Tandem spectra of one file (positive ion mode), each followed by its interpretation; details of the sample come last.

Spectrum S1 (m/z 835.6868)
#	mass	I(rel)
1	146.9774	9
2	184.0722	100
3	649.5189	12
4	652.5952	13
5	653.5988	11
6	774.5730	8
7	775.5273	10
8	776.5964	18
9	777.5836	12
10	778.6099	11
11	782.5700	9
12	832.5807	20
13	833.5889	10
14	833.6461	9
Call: Ion formula probably C46H96N2O8P+. (p = 0.58). Observed at 483 s.
Peaks: 652.5952 C44H78NO2+ (C2H18NO6P lost); 649.5189 C36H74O7P+ (C10H22N2O lost); 184.0722 C5H15NO4P+

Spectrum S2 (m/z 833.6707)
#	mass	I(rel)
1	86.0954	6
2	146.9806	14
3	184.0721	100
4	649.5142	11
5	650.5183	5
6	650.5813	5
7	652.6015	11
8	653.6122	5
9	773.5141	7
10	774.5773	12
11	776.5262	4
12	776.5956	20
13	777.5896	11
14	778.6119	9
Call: Ion C46H94N2O8P+, likely [M+NH4]+ of C46H90NO8P; structure open. (p = 0.71). Observed at 503 s.
Peaks: 649.5142 C36H74O7P+ (C10H20N2O lost); 184.0721 C5H15NO4P+; 86.0954 C5H12N+

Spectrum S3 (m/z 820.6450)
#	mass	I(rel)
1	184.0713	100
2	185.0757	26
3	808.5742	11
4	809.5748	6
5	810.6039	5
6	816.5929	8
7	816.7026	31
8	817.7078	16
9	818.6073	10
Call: Ion formula probably C45H91NO9P+. (p = 0.64). Observed at 531 s.
Peaks: 184.0713 C5H15NO4P+

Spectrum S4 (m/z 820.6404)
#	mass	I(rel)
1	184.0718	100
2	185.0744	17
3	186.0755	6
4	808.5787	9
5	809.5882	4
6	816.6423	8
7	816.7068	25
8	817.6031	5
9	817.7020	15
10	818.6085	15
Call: Ion formula probably C45H91NO9P+. (p = 0.64). Observed at 532 s.
Peaks: 184.0718 C5H15NO4P+

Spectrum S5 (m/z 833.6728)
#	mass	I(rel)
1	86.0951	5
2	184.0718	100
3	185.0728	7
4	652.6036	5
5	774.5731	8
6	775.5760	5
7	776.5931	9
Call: Tentatively the lipid PC 38:1 (C46H90NO8P, [M+NH4]+). This scan alone may not settle the call. (p = 0.59). Observed at 536 s.
Peaks: 652.6036 C44H78NO2+ (C2H16NO6P lost); 184.0718 C5H15NO4P+; 86.0951 C5H12N+

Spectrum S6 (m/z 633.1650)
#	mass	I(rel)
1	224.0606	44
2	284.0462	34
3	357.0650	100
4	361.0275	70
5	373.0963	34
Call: Likely siloxane background ion. This scan alone may not settle the call. (p = 0.93). Observed at 540 s.

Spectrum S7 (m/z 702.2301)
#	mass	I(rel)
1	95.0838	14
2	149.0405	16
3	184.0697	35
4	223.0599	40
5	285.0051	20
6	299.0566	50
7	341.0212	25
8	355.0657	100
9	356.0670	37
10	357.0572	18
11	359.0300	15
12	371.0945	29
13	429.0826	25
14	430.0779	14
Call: Likely siloxane background ion. (p = 0.95). Observed at 572 s.

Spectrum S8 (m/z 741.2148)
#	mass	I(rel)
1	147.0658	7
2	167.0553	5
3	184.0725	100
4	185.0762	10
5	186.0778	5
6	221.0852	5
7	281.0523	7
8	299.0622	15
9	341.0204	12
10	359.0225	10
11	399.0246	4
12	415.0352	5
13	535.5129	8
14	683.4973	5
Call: Likely siloxane background ion. This scan alone may not settle the call. (p = 0.93). Observed at 601 s.

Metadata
Mass spectrometer: maXis
Study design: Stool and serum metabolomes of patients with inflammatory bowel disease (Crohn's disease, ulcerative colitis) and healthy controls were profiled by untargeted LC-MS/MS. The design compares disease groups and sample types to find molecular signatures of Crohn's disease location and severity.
Run type: blank
Dataset: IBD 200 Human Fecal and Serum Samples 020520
